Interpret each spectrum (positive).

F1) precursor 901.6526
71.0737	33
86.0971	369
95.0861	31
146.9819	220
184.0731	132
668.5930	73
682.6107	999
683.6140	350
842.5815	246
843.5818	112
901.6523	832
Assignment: Mass differences fit C3H9N to 842.5815. Small ions: 86.0971 C5H12N+. It comes off at 9.5 min.

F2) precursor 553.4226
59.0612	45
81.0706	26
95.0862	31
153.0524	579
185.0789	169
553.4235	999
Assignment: Small ions: 95.0862 C7H11+, 59.0612 C2H7N2+. It comes off at 9.5 min.

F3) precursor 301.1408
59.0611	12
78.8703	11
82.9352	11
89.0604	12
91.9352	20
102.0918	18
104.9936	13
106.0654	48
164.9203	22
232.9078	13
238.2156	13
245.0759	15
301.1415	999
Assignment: Small ions: 106.0654 C7H8N+, 89.0604 C4H9O2+, 59.0611 C2H7N2+. Possible markers: 89.0604 (polyethylene glycol unit). It comes off at 9.3 min.

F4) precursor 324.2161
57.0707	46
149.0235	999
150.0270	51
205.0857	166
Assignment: [M+NH4]+ of C18H26O4; a weak lead is 2-O-(3-methylbutyl) 1-O-pentyl benzene-1,2-dicarboxylate, CCCCCOC(=O)c1ccccc1C(=O)OCCC(C)C or something close to it. Likely class: Benzene and substituted derivatives. Estimated probability 0.51. It comes off at 9.7 min.
Peak formulas, by exact mass: 57.0707 C4H9+; 149.0235 C8H5O3+

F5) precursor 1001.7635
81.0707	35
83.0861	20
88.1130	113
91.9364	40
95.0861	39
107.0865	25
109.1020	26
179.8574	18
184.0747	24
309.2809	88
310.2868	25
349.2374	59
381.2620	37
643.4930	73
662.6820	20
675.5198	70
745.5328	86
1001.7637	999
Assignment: Small ions: 109.1020 C8H13+, 107.0865 C8H11+, 95.0861 C7H11+, 88.1130 C5H14N+, 83.0861 C6H11+, 81.0707 C6H9+. It comes off at 9.9 min.

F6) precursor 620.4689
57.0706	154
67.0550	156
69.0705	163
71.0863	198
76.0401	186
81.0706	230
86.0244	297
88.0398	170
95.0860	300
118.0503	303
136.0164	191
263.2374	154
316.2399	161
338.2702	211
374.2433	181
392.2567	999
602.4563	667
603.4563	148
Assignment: Small ions: 118.0503 C4H8NO3+, 95.0860 C7H11+, 88.0398 C3H6NO2+, 86.0244 C3H4NO2+, 81.0706 C6H9+, 76.0401 C2H6NO2+, 71.0863 C5H11+, 69.0705 C5H9+, 67.0550 C5H7+, 57.0706 C4H9+. It comes off at 9.2 min.

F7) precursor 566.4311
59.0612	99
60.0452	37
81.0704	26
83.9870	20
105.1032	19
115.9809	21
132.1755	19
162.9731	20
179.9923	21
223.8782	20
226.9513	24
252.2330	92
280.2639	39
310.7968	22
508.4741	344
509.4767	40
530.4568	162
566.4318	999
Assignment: Mass differences fit HCl to 530.4568. Small ions: 105.1032 C4H13N2O+, 81.0704 C6H9+, 60.0452 C2H6NO+, 59.0612 C2H7N2+. It comes off at 9.8 min.

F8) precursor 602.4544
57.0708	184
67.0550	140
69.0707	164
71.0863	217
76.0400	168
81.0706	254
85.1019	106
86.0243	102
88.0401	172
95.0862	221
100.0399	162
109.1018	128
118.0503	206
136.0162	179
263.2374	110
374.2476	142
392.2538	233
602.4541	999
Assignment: Candidate ion formulas, none certain: C40H60NO3+ (score 0.11, explains 91%). Small ions: 118.0503 C4H8NO3+, 109.1018 C8H13+, 100.0399 C4H6NO2+, 95.0862 C7H11+, 88.0401 C3H6NO2+, 86.0243 C3H4NO2+, 85.1019 C6H13+, 81.0706 C6H9+, 76.0400 C2H6NO2+, 71.0863 C5H11+, 69.0707 C5H9+, 67.0550 C5H7+, 57.0708 C4H9+. It comes off at 9.2 min.

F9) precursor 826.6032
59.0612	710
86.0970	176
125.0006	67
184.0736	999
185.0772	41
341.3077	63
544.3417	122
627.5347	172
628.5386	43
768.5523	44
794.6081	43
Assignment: Small ions: 86.0970 C5H12N+, 59.0612 C2H7N2+. It comes off at 9.4 min.

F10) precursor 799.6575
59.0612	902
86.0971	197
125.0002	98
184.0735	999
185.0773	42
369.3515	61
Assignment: Small ions: 86.0971 C5H12N+, 59.0612 C2H7N2+. It comes off at 9.9 min.

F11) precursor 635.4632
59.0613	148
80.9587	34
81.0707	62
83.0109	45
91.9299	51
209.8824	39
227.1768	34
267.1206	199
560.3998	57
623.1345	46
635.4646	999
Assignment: Candidate ion formulas, none certain: C36H63N2O7+ (score 0.10, explains 59%). Small ions: 81.0707 C6H9+, 59.0613 C2H7N2+. It comes off at 9.4 min.

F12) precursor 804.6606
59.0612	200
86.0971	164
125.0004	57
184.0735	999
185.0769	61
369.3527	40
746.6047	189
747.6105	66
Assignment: Small ions: 86.0971 C5H12N+, 59.0612 C2H7N2+. It comes off at 9.9 min.

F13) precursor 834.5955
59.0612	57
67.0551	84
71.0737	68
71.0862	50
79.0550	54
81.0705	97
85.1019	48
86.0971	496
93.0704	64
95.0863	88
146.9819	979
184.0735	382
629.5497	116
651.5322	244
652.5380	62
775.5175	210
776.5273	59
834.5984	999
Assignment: Likely formula C46H86NO8P ([M+Na]+, ion C46H86NNaO8P+). Likely class: Glycerophospholipids. Estimated probability 0.84. It comes off at 9.7 min.
Peak formulas, by exact mass: 67.0551 C5H7+; 71.0862 C5H11+; 79.0550 C6H7+; 81.0705 C6H9+; 85.1019 C6H13+; 86.0971 C5H12N+; 93.0704 C7H9+; 95.0863 C7H11+; 146.9819 C2H5NaO4P+; 776.5273 C42H76NNaO8P+; 834.5984 precursor

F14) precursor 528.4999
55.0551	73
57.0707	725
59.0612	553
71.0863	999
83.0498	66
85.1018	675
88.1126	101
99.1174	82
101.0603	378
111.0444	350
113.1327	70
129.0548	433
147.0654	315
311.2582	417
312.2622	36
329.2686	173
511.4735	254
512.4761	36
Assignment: Likely formula C32H62O4 ([M+NH4]+, ion C32H66NO4+). Likely class: Fatty Acyls. Estimated probability 0.89. It comes off at 9.9 min.
Candidates for C32H62O4 [M+NH4]+, with the chance of each: bis(11-methyldodecyl) hexanedioate, CC(C)CCCCCCCCCCOC(=O)CCCCC(=O)OCCCCCCCCCCC(C)C, p=0.16; ditridecyl hexanedioate, CCCCCCCCCCCCCOC(=O)CCCCC(=O)OCCCCCCCCCCCCC, p=0.12; none of these, p=0.72
Peak formulas, by exact mass: 55.0551 C4H7+; 57.0707 C4H9+; 71.0863 C5H11+; 83.0498 C5H7O+; 85.1018 C6H13+; 99.1174 C7H15+; 101.0603 C5H9O2+; 111.0444 C6H7O2+; 113.1327 C8H17+; 129.0548 C6H9O3+; 147.0654 C6H11O4+; 329.2686 C19H37O4+; 511.4735 C32H63O4+

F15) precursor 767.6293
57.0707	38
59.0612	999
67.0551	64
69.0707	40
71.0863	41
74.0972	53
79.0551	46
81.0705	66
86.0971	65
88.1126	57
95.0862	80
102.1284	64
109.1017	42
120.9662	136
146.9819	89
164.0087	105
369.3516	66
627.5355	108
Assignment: Small ions: 102.1284 C6H16N+, 95.0862 C7H11+, 88.1126 C5H14N+, 86.0971 C5H12N+, 81.0705 C6H9+, 74.0972 C4H12N+, 67.0551 C5H7+, 59.0612 C2H7N2+. It comes off at 9.6 min.

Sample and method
Species: Homo sapiens
Material: plasma
Extract: chloroform/methanol (2:1)
Dataset: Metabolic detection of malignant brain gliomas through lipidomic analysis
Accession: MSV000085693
